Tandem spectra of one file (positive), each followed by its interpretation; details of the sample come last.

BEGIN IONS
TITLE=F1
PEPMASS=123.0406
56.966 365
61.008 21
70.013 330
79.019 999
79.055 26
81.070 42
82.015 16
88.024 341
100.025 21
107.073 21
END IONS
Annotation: Likely magnesium adduct ion: MgC4H7N2O+. (p = 0.75). RT = 9.2 min Energy setting: 30.

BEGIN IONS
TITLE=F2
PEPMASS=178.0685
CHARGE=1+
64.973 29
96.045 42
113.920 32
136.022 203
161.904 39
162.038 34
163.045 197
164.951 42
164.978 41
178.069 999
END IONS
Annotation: The ion is C10H12NS+. This scan alone may not settle the call. (p = 0.97). RT = 9.2 min Energy setting: 30.
Peaks: 136.022 C7H6NS+; 162.038 C9H8NS+; 163.045 C9H9NS+•; 178.069 C10H12NS+ (precursor)

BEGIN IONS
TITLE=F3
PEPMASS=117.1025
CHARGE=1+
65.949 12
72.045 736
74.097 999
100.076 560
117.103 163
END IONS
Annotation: Likely 1,1-diethylurea, CCN(CC)C(N)=O (C5H12N2O, [M+H]+). (p = 0.75). RT = 9.2 min Energy setting: 30.
Peaks: 72.045 C3H6NO+; 74.097 C4H12N+; 100.076 C5H10NO+; 117.103 C5H13N2O+ (precursor)
Candidates for C5H12N2O [M+H]+, with the chance of each: 0.75 1,1-diethylurea, CCN(CC)C(N)=O; 0.25 something else

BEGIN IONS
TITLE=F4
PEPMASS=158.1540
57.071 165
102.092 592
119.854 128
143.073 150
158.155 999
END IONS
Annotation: C9H20NO+; most likely C9H19NO as [M+H]+. No structure assigned. (p = 0.87) The spectrum may be mixed. RT = 9.2 min Energy setting: 30.
Peaks: 57.071 C4H9+; 102.092 C5H12NO+; 158.155 C9H20NO+ (precursor)
Candidates for C9H19NO [M+H]+, with the chance of each: 0.30 N,N-dibutylformamide, CCCCN(C=O)CCCC; 0.05 N-tert-butyl-2,2-dimethylpropanamide, CC(C)(C)NC(=O)C(C)(C)C; 0.65 something else

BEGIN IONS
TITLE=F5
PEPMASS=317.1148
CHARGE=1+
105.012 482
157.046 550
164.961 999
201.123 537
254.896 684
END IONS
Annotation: The ion is C16H22KO4+. This ion alone may not settle the call. Some main peaks are unassigned, so the spectrum may be mixed. RT = 9.2 min Energy setting: 30.

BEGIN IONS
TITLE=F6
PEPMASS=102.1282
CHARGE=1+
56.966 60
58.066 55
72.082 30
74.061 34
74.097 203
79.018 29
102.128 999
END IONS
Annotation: Likely Triethylamine, CCN(CC)CC (C6H15N, [M+H]+). Likely class: Organonitrogen compounds. (p = 0.74). RT = 9.2 min Energy setting: 30.
Peaks: 58.066 C3H8N+; 72.082 C4H10N+; 74.097 C4H12N+; 102.128 C6H16N+ (precursor)
Candidates for C6H15N [M+H]+, with the chance of each: 0.74 Triethylamine, CCN(CC)CC; 0.26 something else

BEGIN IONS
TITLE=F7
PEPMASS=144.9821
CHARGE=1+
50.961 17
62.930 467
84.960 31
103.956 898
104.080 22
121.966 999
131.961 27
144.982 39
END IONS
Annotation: Likely inorganic or metal-containing ion. (p = 0.80). RT = 9.2 min Energy setting: 30.

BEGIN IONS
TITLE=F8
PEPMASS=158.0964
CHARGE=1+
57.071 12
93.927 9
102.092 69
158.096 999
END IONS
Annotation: Ion formula probably C11H12N+. This scan alone may not settle the call. RT = 9.2 min Energy setting: 30.

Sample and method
Organism or sample type: Homo sapiens
Mass spectrometer: Thermo Q Exactive Orbitrap
This injection: strain: 5637 bladder cancer cell line; time: 24 h; method: positive mode, reversed phase; material: cultured cells; chromatography: Reversed phase; Acquity UPLC HSS T3 (150 x 2.1mm,1.8um); sample source: 5637 cells
Study: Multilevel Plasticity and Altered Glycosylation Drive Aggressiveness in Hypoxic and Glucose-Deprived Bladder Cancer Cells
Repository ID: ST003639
